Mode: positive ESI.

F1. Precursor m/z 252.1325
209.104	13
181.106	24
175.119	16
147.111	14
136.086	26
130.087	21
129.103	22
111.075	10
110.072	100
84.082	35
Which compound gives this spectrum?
Formula: undetermined. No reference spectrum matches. Observed at 3.8 min.

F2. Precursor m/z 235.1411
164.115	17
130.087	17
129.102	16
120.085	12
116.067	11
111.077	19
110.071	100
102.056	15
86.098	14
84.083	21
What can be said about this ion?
Low-mass fragments fit 102.056 C4H8NO2+. Ranked ion formulas (unconfirmed): C13H19N2O2+ (score 0.12, explains 37%). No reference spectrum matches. Observed at 3.6 min.

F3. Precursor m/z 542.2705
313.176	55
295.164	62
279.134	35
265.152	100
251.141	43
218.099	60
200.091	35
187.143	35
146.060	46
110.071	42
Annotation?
C25H40N3O10+; most likely C25H39N3O10 as [M+H]+. No structure assigned. Confidence 0.89. Observed at 3.9 min.
Peak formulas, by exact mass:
- 110.071: C5H8N3+
- 146.060: C9H8NO+
- 187.143: C9H19N2O2+
- 200.091: C9H14NO4+
- 218.099: C9H16NO5+
- 265.152: C14H21N2O3+
- 279.134: C14H19N2O4+
- 295.164: C15H23N2O4+
Ranked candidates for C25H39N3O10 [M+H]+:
- CC(C)CC(NC(=O)C(NCC(=O)C(O)C(O)C(O)CO)C(C)O)C(=O)NC(Cc1ccccc1)C(=O)O (in silico), p=0.18
- CCC(C)C(NC(=O)C(NCC(=O)C(O)C(O)C(O)CO)C(C)O)C(=O)NC(Cc1ccccc1)C(=O)O (in silico), p=0.03
- not listed, p=0.79

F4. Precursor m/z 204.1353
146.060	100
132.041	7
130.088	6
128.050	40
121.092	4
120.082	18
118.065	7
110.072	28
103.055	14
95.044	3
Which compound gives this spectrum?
Ranked ion formulas (unconfirmed): C13H18NO+ (score 0.49, explains 48%). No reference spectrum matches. Observed at 3.9 min.

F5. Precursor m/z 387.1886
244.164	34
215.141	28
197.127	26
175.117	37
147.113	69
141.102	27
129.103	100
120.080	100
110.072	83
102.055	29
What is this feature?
Low-mass fragments fit 102.055 C4H8NO2+. Formula: undetermined. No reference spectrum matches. Observed at 3.8 min.

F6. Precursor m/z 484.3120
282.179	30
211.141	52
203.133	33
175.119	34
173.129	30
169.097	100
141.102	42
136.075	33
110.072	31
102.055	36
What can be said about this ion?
Low-mass fragments fit 102.055 C4H8NO2+. Formula: undetermined. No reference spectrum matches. Observed at 3.8 min.

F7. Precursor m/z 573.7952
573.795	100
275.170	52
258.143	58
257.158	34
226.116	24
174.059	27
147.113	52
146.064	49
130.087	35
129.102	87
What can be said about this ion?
Low-mass fragments fit 130.087 C6H12NO2+. Formula: undetermined. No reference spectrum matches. Observed at 3.8 min.

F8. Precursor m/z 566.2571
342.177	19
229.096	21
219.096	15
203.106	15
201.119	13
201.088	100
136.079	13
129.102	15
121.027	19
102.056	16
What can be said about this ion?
Low-mass fragments fit 102.056 C4H8NO2+. Formula: undetermined. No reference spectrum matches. Observed at 3.6 min.

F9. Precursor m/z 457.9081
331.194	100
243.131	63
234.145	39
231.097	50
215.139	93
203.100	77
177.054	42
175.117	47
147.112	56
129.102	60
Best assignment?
Formula: undetermined. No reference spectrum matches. Observed at 3.8 min.

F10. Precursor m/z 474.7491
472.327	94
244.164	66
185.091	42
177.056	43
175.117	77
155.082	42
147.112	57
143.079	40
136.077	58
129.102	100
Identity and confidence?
Formula: undetermined. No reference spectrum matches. Observed at 3.9 min.

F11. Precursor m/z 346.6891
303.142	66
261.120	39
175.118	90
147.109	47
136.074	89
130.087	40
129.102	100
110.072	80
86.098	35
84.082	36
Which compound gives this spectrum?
Low-mass fragments fit 130.087 C6H12NO2+, 84.082 C5H10N+. Formula: undetermined. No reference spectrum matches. Observed at 3.8 min.

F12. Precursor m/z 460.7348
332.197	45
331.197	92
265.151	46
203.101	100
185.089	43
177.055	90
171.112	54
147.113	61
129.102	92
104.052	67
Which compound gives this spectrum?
Formula: undetermined. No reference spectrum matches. Observed at 3.8 min.

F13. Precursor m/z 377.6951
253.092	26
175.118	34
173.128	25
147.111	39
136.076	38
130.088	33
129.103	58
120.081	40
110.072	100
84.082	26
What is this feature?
Low-mass fragments fit 147.111 C6H15N2O2+, 84.082 C5H10N+. Formula: undetermined. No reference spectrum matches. Observed at 3.8 min.

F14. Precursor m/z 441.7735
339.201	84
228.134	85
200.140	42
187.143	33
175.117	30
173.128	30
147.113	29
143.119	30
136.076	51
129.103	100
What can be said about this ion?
Low-mass fragments fit 143.119 C7H15N2O+. Formula: undetermined. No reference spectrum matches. Observed at 3.9 min.

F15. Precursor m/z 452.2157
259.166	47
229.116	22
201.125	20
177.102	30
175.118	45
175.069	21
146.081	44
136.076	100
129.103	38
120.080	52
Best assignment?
Low-mass fragments fit 146.081 C6H12NO3+, 129.103 C6H13N2O+. Formula: undetermined. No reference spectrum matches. Observed at 3.6 min.

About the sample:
Sample origin: Mus musculus
Instrument: maXis
Study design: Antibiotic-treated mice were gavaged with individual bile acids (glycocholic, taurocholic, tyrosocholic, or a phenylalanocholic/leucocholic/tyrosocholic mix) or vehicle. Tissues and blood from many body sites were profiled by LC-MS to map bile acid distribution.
Preparation in this study: Frozen tissue extracted with methanol-water (7:3), sulfadimethoxine internal standard; reverse phase C18 LC, ESI positive, maXis Impact HD QTOF.
Run details: health: healthy; material: ileum; method: C18 reverse phase, ESI positive, maXis Impact HD; treatment: gavage of phenylalanocholic, leucocholic and tyrosocholic acid mix; extract: methanol-water (7:3); background: antibiotic treated (ampicillin, vancomycin, neomycin, metronidazole)
Project: Antibiotic Mice All Tissue
Tags: Antibiotics, Bile Acids, Mice tissue
Repository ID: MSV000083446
